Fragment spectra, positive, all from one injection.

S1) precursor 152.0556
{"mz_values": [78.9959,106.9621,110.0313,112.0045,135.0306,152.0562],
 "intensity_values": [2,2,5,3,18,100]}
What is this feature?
Tentative composition C5H6N5O+. (p = 0.54). RT 1.2 min.
Peak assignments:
135.0306 C5H3N4O+ loss of NH3
152.0562 C5H6N5O+ precursor

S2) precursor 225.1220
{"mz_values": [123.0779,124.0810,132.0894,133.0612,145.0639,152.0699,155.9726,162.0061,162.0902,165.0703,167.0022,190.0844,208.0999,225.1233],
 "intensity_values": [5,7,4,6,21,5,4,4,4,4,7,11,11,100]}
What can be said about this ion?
Tentative composition C11H17N2O3+. This scan alone may not settle the call. RT 2.2 min.

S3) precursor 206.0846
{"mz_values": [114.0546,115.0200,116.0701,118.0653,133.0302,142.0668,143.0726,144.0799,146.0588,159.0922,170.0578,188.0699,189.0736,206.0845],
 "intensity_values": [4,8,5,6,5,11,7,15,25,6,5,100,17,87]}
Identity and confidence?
Ion formula C8H16NO3S+; adduct and structure open. This scan alone may not settle the call. Some main peaks are unassigned, so the spectrum may be mixed. RT 2.1 min.

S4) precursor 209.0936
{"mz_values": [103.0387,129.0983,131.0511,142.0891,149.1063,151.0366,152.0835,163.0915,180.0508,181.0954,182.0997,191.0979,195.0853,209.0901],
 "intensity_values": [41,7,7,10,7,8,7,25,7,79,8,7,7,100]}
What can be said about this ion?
Fragments with one fitting formula: 103.0387 C4H7O3+. No confident formula. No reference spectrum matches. RT 2.0 min.

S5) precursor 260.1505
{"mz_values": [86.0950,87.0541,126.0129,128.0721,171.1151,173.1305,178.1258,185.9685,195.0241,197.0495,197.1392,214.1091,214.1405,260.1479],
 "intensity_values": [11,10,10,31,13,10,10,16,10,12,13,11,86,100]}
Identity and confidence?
Losses from the precursor: C2H6O to 214.1091. Fragments with one fitting formula: 87.0541 C3H7N2O+. No confident formula. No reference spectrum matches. RT 2.0 min.

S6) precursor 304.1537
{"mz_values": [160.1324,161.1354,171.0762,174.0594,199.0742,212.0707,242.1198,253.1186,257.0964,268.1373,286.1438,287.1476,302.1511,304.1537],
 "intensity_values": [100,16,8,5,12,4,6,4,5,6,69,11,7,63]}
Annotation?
C17H22NO4+; most likely C17H21NO4 as [M+H]+. No structure assigned. RT 2.3 min.

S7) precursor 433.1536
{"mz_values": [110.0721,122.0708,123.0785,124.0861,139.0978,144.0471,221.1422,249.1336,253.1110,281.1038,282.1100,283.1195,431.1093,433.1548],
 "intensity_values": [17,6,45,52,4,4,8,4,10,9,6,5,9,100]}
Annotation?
Fragments with one fitting formula: 124.0861 C6H10N3+. Tentative formulas, best first: C20H25N4O5S+ 0.20. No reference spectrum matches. RT 2.3 min.

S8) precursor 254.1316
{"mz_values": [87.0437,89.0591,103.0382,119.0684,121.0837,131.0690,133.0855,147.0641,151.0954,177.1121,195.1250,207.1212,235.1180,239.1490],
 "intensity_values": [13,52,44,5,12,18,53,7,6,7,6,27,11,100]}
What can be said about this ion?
No confident formula. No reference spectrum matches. RT 2.3 min.

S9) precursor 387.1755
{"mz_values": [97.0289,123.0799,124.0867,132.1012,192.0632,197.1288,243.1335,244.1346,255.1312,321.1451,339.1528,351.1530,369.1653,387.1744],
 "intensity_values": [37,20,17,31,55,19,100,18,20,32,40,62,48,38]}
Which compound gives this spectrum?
Tentative composition C17H27N2O8+. (p = 0.64). RT 2.4 min.
Peak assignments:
97.0289 C5H5O2+
123.0799 C8H11O+
132.1012 C6H14NO2+
197.1288 C10H17N2O2+
243.1335 C11H19N2O4+
321.1451 C16H21N2O5+ loss of CH6O3
339.1528 C16H23N2O6+ loss of CH4O2
351.1530 C17H23N2O6+ loss of 2 H2O
369.1653 C17H25N2O7+ loss of H2O
387.1744 C17H27N2O8+ precursor

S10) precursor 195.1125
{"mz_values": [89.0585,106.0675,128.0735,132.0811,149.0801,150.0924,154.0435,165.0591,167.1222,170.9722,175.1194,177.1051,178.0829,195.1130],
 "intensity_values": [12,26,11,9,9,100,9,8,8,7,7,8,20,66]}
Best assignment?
C10H15N2O2+; most likely C10H14N2O2 as [M+H]+. No structure assigned. RT 1.9 min.

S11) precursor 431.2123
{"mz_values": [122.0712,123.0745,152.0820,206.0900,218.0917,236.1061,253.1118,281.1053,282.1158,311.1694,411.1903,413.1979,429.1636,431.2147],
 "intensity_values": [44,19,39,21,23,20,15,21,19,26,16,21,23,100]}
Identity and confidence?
Tentative composition C18H31N4O8+. This scan alone may not settle the call. (p = 0.61). RT 2.1 min.
Peak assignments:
122.0712 C6H8N3+
152.0820 C7H10N3O+
218.0917 C11H12N3O2+
236.1061 C16H14NO+
281.1053 C17H15NO3+•
431.2147 C18H31N4O8+ precursor

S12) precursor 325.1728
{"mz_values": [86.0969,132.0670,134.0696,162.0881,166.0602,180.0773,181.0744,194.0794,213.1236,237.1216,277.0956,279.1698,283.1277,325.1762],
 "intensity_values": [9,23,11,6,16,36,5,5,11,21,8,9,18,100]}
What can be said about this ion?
Fragments with one fitting formula: 86.0969 C5H12N+. No confident formula. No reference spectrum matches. RT 2.2 min.

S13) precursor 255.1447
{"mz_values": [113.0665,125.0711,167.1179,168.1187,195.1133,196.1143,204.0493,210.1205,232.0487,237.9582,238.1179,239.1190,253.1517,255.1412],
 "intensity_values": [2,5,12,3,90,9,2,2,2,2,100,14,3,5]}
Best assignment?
C11H19N4O3+; most likely C11H18N4O3 as [M+H]+. No structure assigned. (p = 0.77). RT 2.0 min.
Chance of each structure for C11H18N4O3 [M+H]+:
0.22 NC(=O)NCCCC1NC(=O)C2CCCN2C1=O (in silico)
0.78 other
Peak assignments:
125.0711 C6H9N2O+
167.1179 C9H15N2O+ loss of C2H4N2O2
195.1133 C10H15N2O2+ loss of CH4N2O
238.1179 C11H16N3O3+ loss of NH3

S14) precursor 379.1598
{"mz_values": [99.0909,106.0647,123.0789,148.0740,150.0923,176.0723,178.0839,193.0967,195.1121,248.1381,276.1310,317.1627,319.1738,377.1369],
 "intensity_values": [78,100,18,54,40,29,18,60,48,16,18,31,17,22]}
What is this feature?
Tentative composition C17H23N4O6+. (p = 0.81). RT 2.3 min.
Peak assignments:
99.0909 C5H11N2+
106.0647 C7H8N+
123.0789 C6H9N3+•
148.0740 C7H8N4+•
193.0967 C10H13N2O2+
195.1121 C10H15N2O2+
248.1381 C13H18N3O2+

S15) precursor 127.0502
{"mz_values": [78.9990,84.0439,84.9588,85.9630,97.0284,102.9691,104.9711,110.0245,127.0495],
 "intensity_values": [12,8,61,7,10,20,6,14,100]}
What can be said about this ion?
Tentative composition C5H7N2O2+. This spectrum alone may not be enough to confirm it. RT 1.4 min.

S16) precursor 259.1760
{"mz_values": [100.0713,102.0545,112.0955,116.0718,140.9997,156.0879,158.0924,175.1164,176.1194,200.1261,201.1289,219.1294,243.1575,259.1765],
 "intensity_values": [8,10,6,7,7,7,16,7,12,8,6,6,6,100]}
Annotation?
Tentative composition C11H23N4O3+. This scan alone may not settle the call. RT 2.1 min.

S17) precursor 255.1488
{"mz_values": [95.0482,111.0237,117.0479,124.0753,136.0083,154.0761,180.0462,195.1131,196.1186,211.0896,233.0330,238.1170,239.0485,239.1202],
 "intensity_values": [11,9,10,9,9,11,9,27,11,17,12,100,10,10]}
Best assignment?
Tentative composition C16H19N2O+. Some main peaks are unassigned, so the spectrum may be mixed. RT 1.8 min.

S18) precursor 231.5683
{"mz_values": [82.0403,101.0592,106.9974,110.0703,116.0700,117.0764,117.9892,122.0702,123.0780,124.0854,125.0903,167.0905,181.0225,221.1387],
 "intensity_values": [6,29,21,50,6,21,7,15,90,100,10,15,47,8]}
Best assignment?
No confident formula. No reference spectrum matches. RT 2.2 min.

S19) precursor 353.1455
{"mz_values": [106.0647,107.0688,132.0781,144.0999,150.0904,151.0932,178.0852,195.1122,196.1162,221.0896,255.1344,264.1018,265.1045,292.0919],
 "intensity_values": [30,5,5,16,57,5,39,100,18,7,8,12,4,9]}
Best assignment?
C15H21N4O6+; most likely C15H20N4O6 as [M+H]+. No structure assigned. (p = 0.80). RT 2.2 min.
Peak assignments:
106.0647 C7H8N+
150.0904 C9H12NO+
178.0852 C10H12NO2+
195.1122 C10H15N2O2+
255.1344 C12H19N2O4+ loss of C3H2N2O2
292.0919 C13H14N3O5+ loss of C2H7NO

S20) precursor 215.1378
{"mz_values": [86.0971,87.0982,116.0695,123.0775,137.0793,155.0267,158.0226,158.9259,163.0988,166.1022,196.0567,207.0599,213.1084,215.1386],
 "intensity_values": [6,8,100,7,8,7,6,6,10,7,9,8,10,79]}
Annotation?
Tentative composition C10H19N2O3+. Class: Carboxylic acids and derivatives. (p = 0.61). RT 1.5 min.
Chance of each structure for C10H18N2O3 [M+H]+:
0.13 Valylproline, CC(C)C(N)C(=O)N1CCCC1C(=O)O
0.87 other
Peak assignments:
86.0971 C5H12N+
116.0695 C5H10NO2+ loss of C5H9NO
215.1386 C10H19N2O3+ precursor

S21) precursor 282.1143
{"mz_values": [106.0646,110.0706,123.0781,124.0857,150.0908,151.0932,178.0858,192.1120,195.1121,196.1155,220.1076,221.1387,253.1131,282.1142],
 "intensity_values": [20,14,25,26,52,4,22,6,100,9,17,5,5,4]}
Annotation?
Fragments with one fitting formula: 106.0646 C7H8N+. No confident formula. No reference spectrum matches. RT 2.0 min.

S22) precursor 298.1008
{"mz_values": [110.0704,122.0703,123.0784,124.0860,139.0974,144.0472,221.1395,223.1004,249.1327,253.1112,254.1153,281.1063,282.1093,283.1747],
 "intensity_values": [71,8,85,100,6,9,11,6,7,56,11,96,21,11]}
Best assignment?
Fragments with one fitting formula: 124.0860 C6H10N3+, 122.0703 C6H8N3+, 110.0704 C5H8N3+. No confident formula. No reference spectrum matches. RT 2.4 min.

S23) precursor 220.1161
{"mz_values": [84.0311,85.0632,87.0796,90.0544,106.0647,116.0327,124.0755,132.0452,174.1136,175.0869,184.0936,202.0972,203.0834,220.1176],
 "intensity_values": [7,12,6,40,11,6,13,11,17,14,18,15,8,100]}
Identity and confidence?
Ion formula C9H18NO5+; adduct and structure open. This scan alone may not settle the call. RT 1.9 min.

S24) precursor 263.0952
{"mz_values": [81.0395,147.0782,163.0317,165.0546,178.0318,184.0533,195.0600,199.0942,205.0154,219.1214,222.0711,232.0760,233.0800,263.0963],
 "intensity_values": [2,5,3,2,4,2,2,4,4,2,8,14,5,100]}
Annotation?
Tentative composition C12H15N4OS+. This scan alone may not settle the call. RT 2.1 min.

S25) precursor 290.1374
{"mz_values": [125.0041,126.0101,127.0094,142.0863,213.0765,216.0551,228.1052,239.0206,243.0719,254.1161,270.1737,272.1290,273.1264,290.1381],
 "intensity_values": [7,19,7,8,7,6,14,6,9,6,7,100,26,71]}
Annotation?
Tentative composition C16H20NO4+. (p = 0.60). RT 1.6 min.
Peak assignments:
142.0863 C7H12NO2+
254.1161 C16H16NO2+ loss of 2 H2O
272.1290 C16H18NO3+ loss of H2O
290.1381 C16H20NO4+ precursor

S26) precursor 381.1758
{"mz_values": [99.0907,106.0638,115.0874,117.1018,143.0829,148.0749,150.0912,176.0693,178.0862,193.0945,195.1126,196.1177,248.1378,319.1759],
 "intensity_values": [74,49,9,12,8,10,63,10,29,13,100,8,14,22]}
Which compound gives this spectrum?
Tentative composition C17H25N4O6+. This scan alone may not settle the call. (p = 0.63). RT 2.3 min.
Chance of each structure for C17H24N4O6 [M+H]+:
0.10 O=C1CCC(C(=O)NCC(=O)N2CCCC2C(=O)N2CCCC2C(=O)O)N1 (in silico)
0.90 other
Peak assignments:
99.0907 C5H11N2+
106.0638 C7H8N+
117.1018 C5H13N2O+
148.0749 C9H10NO+
150.0912 C9H12NO+
176.0693 C10H10NO2+
178.0862 C10H12NO2+
195.1126 C10H15N2O2+
248.1378 C13H18N3O2+
319.1759 C16H23N4O3+ loss of CH2O3

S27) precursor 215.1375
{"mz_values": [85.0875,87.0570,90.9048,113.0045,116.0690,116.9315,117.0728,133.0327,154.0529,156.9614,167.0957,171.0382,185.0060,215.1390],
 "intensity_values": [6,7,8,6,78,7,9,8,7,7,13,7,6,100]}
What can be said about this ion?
Tentative composition C10H19N2O3+. This scan alone may not settle the call. RT 1.9 min.

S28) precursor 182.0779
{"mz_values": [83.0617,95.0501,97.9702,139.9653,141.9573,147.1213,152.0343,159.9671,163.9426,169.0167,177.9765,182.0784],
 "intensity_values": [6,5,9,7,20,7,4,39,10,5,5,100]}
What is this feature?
Likely inorganic or metal-containing ion. (p = 0.80). RT 1.5 min.

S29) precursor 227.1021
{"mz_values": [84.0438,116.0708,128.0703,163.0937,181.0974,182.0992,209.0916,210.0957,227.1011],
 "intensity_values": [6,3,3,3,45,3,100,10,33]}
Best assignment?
[M+H]+ of C10H14N2O4; a weak lead is Cyclo(Pro-Glu), O=C(O)CCC1NC(=O)C2CCCN2C1=O or something close to it. This scan alone may not settle the call. (p = 0.54). RT 2.0 min.
Chance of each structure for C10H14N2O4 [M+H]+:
0.54 Cyclo(Pro-Glu), O=C(O)CCC1NC(=O)C2CCCN2C1=O
0.03 PyroGlu-Pro, O=C1CCC(C(=O)N2CCCC2C(=O)O)N1
0.43 other
Peak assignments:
84.0438 C4H6NO+
181.0974 C9H13N2O2+ loss of CH2O2
209.0916 C10H13N2O3+ loss of H2O
227.1011 C10H15N2O4+ precursor

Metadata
Organism: Homo sapiens
MS platform: maXis impact HD
Run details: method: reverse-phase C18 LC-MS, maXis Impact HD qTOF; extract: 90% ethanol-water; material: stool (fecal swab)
Data set: American Gut Phase 1 - Metabolomics
